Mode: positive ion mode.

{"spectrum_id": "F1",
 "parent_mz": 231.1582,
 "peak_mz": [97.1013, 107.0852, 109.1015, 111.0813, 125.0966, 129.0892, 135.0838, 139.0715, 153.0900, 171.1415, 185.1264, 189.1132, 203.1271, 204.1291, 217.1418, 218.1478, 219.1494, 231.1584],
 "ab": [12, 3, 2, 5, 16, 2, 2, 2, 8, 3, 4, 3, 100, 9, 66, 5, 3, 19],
 "ion": ["C7H13+", "", "", "C7H11O+", "C8H13O+", "", "", "", "C9H13O2+ (loss of C3H10O2)", "", "", "", "C10H19O4+ (loss of C2H4)", "", "C11H21O4+ (loss of CH2)", "", "", "C12H23O4+ (precursor)"]}
Result: Tentatively 9-O-ethyl 1-O-methyl nonanedioate, CCOC(=O)CCCCCCCC(=O)OC (C12H22O4, [M+H]+). tR 317 s.
Candidates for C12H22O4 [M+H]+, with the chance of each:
  9-O-ethyl 1-O-methyl nonanedioate, CCOC(=O)CCCCCCCC(=O)OC: 63%
  something else: 37%

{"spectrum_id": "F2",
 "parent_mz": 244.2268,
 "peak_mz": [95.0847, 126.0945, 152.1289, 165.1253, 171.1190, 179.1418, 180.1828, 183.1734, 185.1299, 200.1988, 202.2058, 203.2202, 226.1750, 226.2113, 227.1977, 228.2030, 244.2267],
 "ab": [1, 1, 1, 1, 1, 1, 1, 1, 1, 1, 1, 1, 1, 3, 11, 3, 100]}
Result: Composition C14H30NO2+; not identified further. A better scan would help confirm this. tR 319 s.

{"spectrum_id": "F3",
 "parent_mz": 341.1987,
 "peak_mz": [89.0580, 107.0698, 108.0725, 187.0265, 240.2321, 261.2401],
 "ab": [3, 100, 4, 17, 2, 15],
 "ion": ["", "C4H11O3+", "", "C4H11O6S+", "", "C15H33O3+ (loss of SO3)"]}
Result: Tentatively 2-(2-undecoxyethoxy)ethyl hydrogen sulfate, CCCCCCCCCCCOCCOCCOS(=O)(=O)O or a related isomer (C15H32O6S, [M+H]+). tR 322 s.
Candidates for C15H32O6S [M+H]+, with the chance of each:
  2-(2-undecoxyethoxy)ethyl hydrogen sulfate, CCCCCCCCCCCOCCOCCOS(=O)(=O)O: 59%
  something else: 41%

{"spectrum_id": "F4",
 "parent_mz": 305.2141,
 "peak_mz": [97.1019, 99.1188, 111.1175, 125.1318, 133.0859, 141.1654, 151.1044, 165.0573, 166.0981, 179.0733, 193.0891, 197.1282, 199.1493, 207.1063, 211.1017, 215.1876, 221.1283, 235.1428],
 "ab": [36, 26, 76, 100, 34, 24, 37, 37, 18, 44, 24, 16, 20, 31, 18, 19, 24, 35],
 "ion": ["C7H13+", "", "C8H15+", "C9H17+", "", "", "", "C6H13O3S+", "", "C7H15O3S+", "C8H17O3S+", "", "C12H23S+", "", "", "", "", ""]}
Result: Tentative composition C16H33O3S+. A better scan would help confirm this. tR 323 s.

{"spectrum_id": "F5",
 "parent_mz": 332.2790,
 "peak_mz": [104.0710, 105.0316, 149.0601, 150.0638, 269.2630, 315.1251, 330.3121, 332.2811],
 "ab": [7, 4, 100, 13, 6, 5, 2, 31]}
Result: Composition C18H38NO4+; not identified further. A better scan would help confirm this. tR 325 s.

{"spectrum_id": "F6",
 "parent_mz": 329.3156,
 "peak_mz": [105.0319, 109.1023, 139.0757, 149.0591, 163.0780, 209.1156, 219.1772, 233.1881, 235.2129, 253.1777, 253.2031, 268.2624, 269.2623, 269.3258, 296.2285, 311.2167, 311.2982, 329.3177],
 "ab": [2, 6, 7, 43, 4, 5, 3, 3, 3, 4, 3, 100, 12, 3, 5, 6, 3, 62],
 "ion": ["", "", "C8H11O2+", "", "", "", "", "", "", "", "", "C17H34NO+ (loss of C2H7NO)", "", "", "", "", "", "C19H41N2O2+ (precursor)"]}
Result: Likely formula C19H40N2O2 ([M+H]+, ion C19H41N2O2+). A better scan would help confirm this. tR 327 s.
Candidates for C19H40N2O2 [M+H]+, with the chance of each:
  N,N-dimethyl-3-(tetradecanoylamino)propan-1-amine oxide, CCCCCCCCCCCCCC(=O)NCCC[N+](C)(C)[O-]: 42%
  something else: 58%

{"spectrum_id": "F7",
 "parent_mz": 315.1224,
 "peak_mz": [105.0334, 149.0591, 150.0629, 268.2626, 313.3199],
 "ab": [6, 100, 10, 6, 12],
 "ion": ["C7H5O+", "C9H9O2+", "", "", ""]}
Result: Tentatively Diethylene glycol dibenzoate, O=C(OCCOCCOC(=O)c1ccccc1)c1ccccc1 (C18H18O5, [M+H]+). tR 329 s.
Candidates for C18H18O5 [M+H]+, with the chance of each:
  Diethylene glycol dibenzoate, O=C(OCCOCCOC(=O)c1ccccc1)c1ccccc1: 53%
  something else: 47%

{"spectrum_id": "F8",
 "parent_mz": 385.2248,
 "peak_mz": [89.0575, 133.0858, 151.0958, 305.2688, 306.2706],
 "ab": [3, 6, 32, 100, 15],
 "ion": ["", "C6H13O3+", "C6H15O4+", "C17H37O4+ (loss of SO3)", ""]}
Result: Tentatively 2-[2-(2-undecoxyethoxy)ethoxy]ethyl hydrogen sulfate, CCCCCCCCCCCOCCOCCOCCOS(=O)(=O)O or a related isomer (C17H36O7S, [M+H]+). Likely class: Organic sulfuric acids and derivatives. tR 331 s.
Candidates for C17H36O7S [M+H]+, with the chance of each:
  2-[2-(2-undecoxyethoxy)ethoxy]ethyl hydrogen sulfate, CCCCCCCCCCCOCCOCCOCCOS(=O)(=O)O: 62%
  something else: 38%

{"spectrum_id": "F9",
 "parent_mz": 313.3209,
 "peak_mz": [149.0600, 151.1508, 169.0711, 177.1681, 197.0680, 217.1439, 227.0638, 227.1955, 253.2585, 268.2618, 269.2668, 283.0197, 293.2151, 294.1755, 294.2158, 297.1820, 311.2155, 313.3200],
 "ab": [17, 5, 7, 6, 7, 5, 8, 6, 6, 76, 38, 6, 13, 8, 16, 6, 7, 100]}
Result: Likely formula C19H40N2O ([M+H]+, ion C19H41N2O+). tR 331 s.

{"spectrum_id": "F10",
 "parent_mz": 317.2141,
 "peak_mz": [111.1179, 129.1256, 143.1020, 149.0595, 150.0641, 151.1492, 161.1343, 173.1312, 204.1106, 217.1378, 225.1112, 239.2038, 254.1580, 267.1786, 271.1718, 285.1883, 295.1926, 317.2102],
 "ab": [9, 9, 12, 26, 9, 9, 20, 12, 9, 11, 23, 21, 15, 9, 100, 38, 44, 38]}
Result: Neutral losses: CH4O to 285.1883, C2H6O to 271.1718. Formula: undetermined. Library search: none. tR 332 s.

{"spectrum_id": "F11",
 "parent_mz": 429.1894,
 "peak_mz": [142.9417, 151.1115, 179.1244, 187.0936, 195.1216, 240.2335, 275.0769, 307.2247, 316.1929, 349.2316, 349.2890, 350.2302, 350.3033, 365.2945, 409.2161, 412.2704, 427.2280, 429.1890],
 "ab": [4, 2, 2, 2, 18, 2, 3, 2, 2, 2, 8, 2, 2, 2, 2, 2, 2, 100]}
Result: Tentative composition C22H30NaO7+. A better scan would help confirm this. tR 334 s.

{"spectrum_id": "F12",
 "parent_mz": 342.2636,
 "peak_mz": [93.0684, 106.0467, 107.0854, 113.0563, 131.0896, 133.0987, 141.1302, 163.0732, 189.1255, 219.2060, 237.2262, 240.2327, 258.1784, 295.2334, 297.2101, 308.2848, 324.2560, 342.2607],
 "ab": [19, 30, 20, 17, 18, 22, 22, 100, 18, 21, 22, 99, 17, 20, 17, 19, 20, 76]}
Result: Tentative composition C19H36NO4+. tR 336 s.

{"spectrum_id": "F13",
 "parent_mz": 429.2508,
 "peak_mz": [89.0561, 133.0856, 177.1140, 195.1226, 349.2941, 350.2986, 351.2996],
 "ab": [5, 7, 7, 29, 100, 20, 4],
 "ion": ["", "C6H13O3+", "", "C8H19O5+", "C19H41O5+ (loss of SO3)", "", ""]}
Result: Tentatively CCCCCCCCCCCOCCOCCOCCOCCOS(=O)(=O)O or a related isomer (C19H40O8S, [M+H]+). tR 337 s.
Candidates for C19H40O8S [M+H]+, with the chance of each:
  CCCCCCCCCCCOCCOCCOCCOCCOS(=O)(=O)O: 54%
  something else: 46%

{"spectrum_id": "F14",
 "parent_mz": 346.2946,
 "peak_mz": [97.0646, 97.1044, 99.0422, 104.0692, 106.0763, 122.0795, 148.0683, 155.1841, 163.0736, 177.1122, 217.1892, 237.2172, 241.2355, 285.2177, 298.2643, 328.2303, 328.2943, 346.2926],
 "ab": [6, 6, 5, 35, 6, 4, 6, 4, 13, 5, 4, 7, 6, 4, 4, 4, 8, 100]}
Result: Tentative composition C19H40NO4+. A better scan would help confirm this. tR 337 s.

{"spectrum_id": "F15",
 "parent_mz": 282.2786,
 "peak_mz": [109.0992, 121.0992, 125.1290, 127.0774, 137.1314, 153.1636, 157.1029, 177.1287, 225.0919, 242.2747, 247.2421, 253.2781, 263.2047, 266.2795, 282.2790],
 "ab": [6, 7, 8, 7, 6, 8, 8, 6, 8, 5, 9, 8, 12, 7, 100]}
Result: Tentative composition C18H36NO+. tR 339 s.

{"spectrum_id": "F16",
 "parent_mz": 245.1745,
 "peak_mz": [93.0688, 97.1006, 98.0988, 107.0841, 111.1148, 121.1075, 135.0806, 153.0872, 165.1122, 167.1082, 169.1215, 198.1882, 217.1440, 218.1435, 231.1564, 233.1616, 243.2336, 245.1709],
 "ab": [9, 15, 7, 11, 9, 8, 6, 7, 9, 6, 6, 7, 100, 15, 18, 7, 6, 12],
 "ion": ["C7H9+", "C7H13+", "", "C8H11+", "", "", "", "", "C7H17O4+ (loss of C6H8)", "", "C10H17O2+ (loss of C3H8O2)", "", "C11H21O4+ (loss of C2H4)", "", "", "", "", ""]}
Result: Tentatively Diethyl azelate, CCOC(=O)CCCCCCCC(=O)OCC or a related isomer (C13H24O4, [M+H]+). tR 343 s.
Candidates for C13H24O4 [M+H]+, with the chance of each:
  Diethyl azelate, CCOC(=O)CCCCCCCC(=O)OCC: 21%
  diethyl 2-hexylpropanedioate, CCCCCCC(C(=O)OCC)C(=O)OCC: 3%
  something else: 76%

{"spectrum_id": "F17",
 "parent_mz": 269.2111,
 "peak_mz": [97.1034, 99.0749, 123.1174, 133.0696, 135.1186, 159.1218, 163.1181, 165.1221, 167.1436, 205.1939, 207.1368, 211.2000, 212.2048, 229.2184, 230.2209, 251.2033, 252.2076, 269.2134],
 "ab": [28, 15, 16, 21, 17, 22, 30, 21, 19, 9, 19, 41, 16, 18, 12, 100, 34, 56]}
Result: Low-mass fragments fit 167.1436 C11H19O+, 123.1174 C9H15+. Formula: undetermined. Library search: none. tR 345 s.

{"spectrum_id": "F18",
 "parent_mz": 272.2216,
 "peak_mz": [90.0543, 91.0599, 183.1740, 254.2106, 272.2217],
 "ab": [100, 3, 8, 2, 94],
 "ion": ["C3H8NO2+", "", "C12H23O+ (loss of C3H7NO2)", "", "C15H30NO3+ (precursor)"]}
Result: Tentatively N-Dodecanoyl-N-methylglycine, CCCCCCCCCCCC(=O)N(C)CC(=O)O or a related isomer (C15H29NO3, [M+H]+). Likely class: Carboxylic acids and derivatives. tR 345 s.
Candidates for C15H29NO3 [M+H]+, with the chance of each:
  N-Dodecanoyl-N-methylglycine, CCCCCCCCCCCC(=O)N(C)CC(=O)O: 67%
  2-(dodecanoylamino)propanoic acid, CCCCCCCCCCCC(=O)NC(C)C(=O)O: 6%
  something else: 27%

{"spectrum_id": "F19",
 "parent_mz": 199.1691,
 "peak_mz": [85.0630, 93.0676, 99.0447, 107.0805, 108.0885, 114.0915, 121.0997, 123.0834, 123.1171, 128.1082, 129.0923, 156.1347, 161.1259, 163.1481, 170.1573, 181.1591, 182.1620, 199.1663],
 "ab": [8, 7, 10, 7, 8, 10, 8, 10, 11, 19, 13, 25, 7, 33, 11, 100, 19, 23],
 "ion": ["", "", "C5H7O2+", "", "", "", "C9H13+ (loss of C3H10O2)", "", "C9H15+ (loss of C3H8O2)", "", "", "", "", "C12H19+ (loss of 2 H2O)", "", "C12H21O+ (loss of H2O)", "", ""]}
Result: Likely formula C12H22O2 ([M+H]+, ion C12H23O2+). tR 350 s.

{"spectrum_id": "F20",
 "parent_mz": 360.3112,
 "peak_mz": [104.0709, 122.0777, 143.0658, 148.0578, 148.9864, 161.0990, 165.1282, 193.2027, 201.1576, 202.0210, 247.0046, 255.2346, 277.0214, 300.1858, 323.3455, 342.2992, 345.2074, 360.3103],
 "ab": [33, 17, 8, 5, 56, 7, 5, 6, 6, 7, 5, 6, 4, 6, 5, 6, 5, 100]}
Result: Tentative composition C20H42NO4+. A better scan would help confirm this. tR 353 s.

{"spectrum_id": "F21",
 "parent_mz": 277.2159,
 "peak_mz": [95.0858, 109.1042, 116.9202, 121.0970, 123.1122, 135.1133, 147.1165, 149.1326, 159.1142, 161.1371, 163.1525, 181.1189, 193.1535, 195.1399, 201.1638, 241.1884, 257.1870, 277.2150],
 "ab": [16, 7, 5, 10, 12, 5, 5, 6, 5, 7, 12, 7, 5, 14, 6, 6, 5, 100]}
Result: Composition C18H29O2+; not identified further. tR 354 s.

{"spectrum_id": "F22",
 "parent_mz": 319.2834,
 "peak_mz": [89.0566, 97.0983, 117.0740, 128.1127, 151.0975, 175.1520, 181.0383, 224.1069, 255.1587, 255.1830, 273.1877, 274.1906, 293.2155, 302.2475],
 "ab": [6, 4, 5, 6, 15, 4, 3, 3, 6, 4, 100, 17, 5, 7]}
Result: Composition C18H39O4+; not identified further. A better scan would help confirm this. Much of the strong signal is not assigned to this ion. tR 355 s.

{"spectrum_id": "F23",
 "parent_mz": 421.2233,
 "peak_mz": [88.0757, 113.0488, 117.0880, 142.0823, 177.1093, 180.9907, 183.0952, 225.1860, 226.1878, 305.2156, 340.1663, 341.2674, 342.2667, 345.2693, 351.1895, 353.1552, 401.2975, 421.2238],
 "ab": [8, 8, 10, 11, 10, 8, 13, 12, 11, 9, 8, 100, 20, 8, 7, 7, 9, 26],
 "ion": ["", "", "", "", "", "", "", "C14H25O2+", "", "C16H33O3S+", "", "C18H38NaO4+ (loss of SO3)", "", "", "", "", "", "C18H38NaO7S+ (precursor)"]}
Result: Likely formula C18H38O7S ([M+Na]+, ion C18H38NaO7S+). A better scan would help confirm this. tR 355 s.
Candidates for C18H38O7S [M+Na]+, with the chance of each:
  2-[2-(2-dodecoxyethoxy)ethoxy]ethyl hydrogen sulfate, CCCCCCCCCCCCOCCOCCOCCOS(=O)(=O)O: 37%
  something else: 63%

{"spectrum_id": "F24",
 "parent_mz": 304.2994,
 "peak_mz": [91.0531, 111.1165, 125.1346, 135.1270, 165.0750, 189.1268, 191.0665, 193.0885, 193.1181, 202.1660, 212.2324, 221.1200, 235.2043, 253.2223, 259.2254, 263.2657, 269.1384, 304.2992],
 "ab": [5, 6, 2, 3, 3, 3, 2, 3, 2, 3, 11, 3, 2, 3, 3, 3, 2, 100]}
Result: Tentative composition C21H38N+. tR 356 s.

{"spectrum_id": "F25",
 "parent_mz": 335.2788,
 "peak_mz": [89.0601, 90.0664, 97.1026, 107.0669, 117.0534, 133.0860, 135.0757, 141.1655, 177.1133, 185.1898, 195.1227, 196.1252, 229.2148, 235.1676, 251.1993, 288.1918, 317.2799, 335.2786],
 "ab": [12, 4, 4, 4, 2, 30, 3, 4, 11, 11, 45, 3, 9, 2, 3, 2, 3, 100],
 "ion": ["", "", "", "", "C5H9O3+", "", "", "", "", "C12H25O+", "C8H19O5+", "", "C14H29O2+", "", "C16H27O2+ (loss of C2H12O3)", "", "", "C18H39O5+ (precursor)"]}
Result: Tentatively 2-[2-[2-(2-decoxyethoxy)ethoxy]ethoxy]ethanol, CCCCCCCCCCOCCOCCOCCOCCO or a related isomer (C18H38O5, [M+H]+). Likely class: Organooxygen compounds. tR 357 s.
Candidates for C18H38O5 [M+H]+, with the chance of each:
  2-[2-[2-(2-decoxyethoxy)ethoxy]ethoxy]ethanol, CCCCCCCCCCOCCOCCOCCOCCO: 52%
  2-[2-[2-[2-(3-methylnonoxy)ethoxy]ethoxy]ethoxy]ethanol, CCCCCCC(C)CCOCCOCCOCCOCCO: 6%
  2-[2-[2-[2-(2-methylnonoxy)ethoxy]ethoxy]ethoxy]ethanol, CCCCCCCC(C)COCCOCCOCCOCCO: 3%
  something else: 39%

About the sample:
Species: Homo sapiens
MS platform: maXis
Preparation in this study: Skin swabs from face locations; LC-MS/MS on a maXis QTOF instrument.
Time: day 1, 4 hours after first use
Treatment: Colgate facial cleanser
Material: facial skin swab
Title: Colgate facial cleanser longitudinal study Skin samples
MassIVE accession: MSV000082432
